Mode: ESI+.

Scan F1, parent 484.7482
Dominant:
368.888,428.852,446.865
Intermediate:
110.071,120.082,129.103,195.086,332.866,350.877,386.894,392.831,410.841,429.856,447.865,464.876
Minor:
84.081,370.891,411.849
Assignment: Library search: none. No formula scored well. It comes off at 168 s.

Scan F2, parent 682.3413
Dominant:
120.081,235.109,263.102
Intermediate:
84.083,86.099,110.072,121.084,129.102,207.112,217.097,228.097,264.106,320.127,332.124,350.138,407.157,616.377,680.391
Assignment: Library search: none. No formula scored well. It comes off at 219 s.

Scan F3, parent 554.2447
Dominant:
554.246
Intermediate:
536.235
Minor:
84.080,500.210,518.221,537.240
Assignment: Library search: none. No formula scored well. Mass differences fit H2O to 536.235. It comes off at 265 s.

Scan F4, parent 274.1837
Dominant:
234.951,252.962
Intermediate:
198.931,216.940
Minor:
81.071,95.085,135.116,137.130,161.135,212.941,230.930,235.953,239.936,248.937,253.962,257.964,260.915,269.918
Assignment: Likely inorganic or metal-containing ion. (p = 0.80). It comes off at 287 s.

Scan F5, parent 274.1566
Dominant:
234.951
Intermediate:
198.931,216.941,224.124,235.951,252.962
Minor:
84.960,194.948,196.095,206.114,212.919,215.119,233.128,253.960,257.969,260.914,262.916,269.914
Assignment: Likely inorganic or metal-containing ion. (p = 0.80). It comes off at 294 s.

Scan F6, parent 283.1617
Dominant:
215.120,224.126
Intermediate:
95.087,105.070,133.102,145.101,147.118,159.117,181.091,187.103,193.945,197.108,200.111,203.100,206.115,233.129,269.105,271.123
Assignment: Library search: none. No formula scored well. It comes off at 295 s.

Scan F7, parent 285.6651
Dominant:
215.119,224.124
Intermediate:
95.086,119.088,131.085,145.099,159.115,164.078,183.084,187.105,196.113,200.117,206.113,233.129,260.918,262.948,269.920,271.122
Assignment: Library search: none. No formula scored well. It comes off at 297 s.

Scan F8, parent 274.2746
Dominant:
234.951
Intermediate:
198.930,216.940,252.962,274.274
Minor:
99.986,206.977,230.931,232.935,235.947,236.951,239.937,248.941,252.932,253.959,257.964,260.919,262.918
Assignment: Ion formula probably C16H36NO2+. A better scan would help confirm this. Much of the strong signal is not assigned to this ion. It comes off at 318 s.

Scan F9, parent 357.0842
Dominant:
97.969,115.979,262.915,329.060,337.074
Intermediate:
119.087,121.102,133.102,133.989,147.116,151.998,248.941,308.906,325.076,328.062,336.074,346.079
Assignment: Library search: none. No formula scored well. It comes off at 350 s.

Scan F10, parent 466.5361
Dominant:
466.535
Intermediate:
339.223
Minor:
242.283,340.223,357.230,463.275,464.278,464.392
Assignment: Ion formula probably C32H68N+. A better scan would help confirm this. It comes off at 508 s.

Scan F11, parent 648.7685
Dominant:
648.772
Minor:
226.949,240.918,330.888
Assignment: Likely inorganic or metal-containing ion. A better scan would help confirm this. (p = 0.78). It comes off at 599 s.

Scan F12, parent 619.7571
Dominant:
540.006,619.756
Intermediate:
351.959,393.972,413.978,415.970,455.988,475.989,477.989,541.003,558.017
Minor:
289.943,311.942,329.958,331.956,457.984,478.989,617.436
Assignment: Likely inorganic or metal-containing ion. (p = 0.80). It comes off at 608 s.

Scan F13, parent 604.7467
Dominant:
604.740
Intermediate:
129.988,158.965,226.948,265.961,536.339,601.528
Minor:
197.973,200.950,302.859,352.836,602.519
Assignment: Likely inorganic or metal-containing ion. (p = 0.65). It comes off at 612 s.

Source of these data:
Organism or sample type: Mus musculus
Instrument: impact
Preparation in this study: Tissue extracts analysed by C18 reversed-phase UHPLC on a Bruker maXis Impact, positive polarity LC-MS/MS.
Sample: treatment: GBS colonization; material: uterus; method: C18 RP-UHPLC positive maXis Impact
Repository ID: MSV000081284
